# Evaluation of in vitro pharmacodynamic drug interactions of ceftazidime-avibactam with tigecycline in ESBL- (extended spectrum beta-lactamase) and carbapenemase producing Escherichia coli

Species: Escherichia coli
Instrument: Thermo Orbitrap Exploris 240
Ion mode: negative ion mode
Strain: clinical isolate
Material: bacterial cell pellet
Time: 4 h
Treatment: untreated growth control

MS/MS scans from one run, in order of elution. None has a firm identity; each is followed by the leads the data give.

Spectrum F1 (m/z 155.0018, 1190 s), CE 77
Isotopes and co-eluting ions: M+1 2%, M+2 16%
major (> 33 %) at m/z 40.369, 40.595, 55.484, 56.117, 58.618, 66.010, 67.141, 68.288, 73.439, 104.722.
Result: Best ion formula, uncertain: C3H7O5S-. A better scan would help confirm this. Much of the strong signal is not assigned to this ion.

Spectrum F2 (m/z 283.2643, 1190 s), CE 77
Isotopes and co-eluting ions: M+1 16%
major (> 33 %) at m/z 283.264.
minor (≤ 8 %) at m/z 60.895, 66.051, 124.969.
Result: The ion is C18H35O2-.

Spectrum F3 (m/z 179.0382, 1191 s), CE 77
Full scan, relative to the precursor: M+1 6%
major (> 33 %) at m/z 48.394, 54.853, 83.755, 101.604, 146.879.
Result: The ion is C6H11O4S-. A better scan would help confirm this. Much of the strong signal is not assigned to this ion.

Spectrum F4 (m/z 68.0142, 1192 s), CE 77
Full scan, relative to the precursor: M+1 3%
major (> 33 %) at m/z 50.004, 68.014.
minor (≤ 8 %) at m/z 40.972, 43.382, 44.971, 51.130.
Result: Likely formula C3H3NO ([M-H]-, ion C3H2NO-). (p = 0.90).
Fragment ions: 50.004 = C3N- (loss of H2O); 68.014 = precursor
Candidates for C3H3NO [M-H]-, with the chance of each: 2-aminocycloprop-2-en-1-one, Nc1cc1=O 0.07; Propiolamide, C#CC(N)=O 0.05; 2-hydroxyprop-2-enenitrile, C=C(O)C#N 0.03; none of these 0.85

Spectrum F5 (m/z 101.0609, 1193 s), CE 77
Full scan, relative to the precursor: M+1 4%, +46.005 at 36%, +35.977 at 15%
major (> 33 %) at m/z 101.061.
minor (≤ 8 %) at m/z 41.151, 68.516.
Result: The ion is C5H9O2-. A better scan would help confirm this.

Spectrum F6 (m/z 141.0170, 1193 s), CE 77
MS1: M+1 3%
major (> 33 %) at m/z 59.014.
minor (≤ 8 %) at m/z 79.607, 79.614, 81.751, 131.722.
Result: Best ion formula, uncertain: C4H6NaO4-. Another ion of the same compound would help confirm this. (p = 0.89).
Fragment ions: 59.014 = C2H3O2- (loss of C2H3NaO2)

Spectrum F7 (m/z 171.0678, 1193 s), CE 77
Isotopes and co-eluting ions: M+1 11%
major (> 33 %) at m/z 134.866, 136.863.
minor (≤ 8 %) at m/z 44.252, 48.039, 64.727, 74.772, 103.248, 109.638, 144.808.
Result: The ion is C9H7N4-. A better scan would help confirm this. Much of the strong signal is not assigned to this ion.

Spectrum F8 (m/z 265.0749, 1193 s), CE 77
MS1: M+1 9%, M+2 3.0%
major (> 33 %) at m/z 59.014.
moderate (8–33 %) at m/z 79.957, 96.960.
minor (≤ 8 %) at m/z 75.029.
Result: Best ion formula, uncertain: C10H17O6S-. A better scan would help confirm this. (p = 0.87).
Fragment ions: 59.014 = C2H3O2-; 96.960 = HO4S-

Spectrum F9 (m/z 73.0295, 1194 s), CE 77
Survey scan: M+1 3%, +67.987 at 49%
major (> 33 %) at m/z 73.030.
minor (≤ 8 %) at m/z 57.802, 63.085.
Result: The ion is C3H5O2-. A better scan would help confirm this.

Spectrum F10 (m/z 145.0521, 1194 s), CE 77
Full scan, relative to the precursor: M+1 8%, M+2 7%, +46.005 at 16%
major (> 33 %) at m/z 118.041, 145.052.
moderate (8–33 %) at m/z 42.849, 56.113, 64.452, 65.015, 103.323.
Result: Likely formula C7H6N4 ([M-H]-, ion C7H5N4-). (p = 0.98).
Fragment ions: 65.015 = C3HN2- (loss of C4H4N2); 118.041 = C6H4N3- (loss of HCN); 145.052 = precursor

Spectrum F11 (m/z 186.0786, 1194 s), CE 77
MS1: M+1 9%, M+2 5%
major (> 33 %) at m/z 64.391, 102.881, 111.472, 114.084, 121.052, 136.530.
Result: Best ion formula, uncertain: C9H8N5-. Much of the strong signal is not assigned to this ion.

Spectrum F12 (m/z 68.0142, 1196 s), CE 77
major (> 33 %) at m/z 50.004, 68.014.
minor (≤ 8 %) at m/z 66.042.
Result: Likely formula C3H3NO ([M-H]-, ion C3H2NO-). A better scan would help confirm this. (p = 0.85).
Fragment ions: 50.004 = C3N- (loss of H2O); 68.014 = precursor

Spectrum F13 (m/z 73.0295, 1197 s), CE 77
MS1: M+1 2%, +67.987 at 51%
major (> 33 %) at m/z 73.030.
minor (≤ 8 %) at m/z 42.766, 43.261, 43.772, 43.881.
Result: The ion is C3H5O2-. A better scan would help confirm this.

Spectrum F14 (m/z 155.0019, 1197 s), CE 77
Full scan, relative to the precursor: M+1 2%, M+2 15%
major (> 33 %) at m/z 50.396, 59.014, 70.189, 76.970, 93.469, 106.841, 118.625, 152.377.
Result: Best ion formula, uncertain: C3H7O5S-.

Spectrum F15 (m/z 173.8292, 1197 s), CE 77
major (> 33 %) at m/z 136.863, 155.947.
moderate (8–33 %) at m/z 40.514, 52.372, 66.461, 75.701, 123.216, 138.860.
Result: Reads as inorganic or metal-containing ion. (p = 0.80) The spectrum may be mixed.

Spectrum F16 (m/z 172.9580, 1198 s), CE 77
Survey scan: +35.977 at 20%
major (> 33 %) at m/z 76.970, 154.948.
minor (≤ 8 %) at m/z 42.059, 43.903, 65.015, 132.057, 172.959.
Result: Reads as inorganic or metal-containing ion. A better scan would help confirm this. (p = 0.78)

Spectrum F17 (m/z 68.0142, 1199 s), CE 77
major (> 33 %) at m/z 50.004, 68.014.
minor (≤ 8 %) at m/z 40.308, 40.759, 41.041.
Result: Likely formula C3H3NO ([M-H]-, ion C3H2NO-). A better scan would help confirm this. (p = 0.83).
Fragment ions: 50.004 = C3N- (loss of H2O); 68.014 = precursor
Candidates for C3H3NO [M-H]-, with the chance of each: 2-aminocycloprop-2-en-1-one, Nc1cc1=O 0.12; Propiolamide, C#CC(N)=O 0.05; 2-hydroxyprop-2-enenitrile, C=C(O)C#N 0.03; none of these 0.80

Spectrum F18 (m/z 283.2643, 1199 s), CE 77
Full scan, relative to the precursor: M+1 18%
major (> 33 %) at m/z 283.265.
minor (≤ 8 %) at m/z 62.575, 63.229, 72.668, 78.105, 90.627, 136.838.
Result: The ion is C18H35O2-. A better scan would help confirm this.

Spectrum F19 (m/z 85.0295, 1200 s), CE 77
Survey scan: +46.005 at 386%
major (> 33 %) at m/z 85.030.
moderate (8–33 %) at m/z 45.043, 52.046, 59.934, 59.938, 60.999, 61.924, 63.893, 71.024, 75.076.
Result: Best ion formula, uncertain: C4H5O2-. Much of the strong signal is not assigned to this ion.
